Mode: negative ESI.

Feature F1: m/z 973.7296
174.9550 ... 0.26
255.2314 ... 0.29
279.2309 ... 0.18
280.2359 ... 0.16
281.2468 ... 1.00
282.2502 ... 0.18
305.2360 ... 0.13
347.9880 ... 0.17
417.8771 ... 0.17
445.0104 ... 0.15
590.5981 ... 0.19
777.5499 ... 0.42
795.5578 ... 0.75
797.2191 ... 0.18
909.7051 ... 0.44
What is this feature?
Composition C58H101O11-; not identified further. A better scan would help confirm this. Estimated probability 0.94. tR 525 s. Collision energy 35.

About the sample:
Sample origin: Homo sapiens
Acquired on: Obitrap ID-X Tribrid
Material: tibial bone
Decomposition stage: Fresh
Time: 2-10 days (fresh, pre-placement)
Clinical group: deceased body donor
Method: HILIC, negative ESI, metabolomics
Data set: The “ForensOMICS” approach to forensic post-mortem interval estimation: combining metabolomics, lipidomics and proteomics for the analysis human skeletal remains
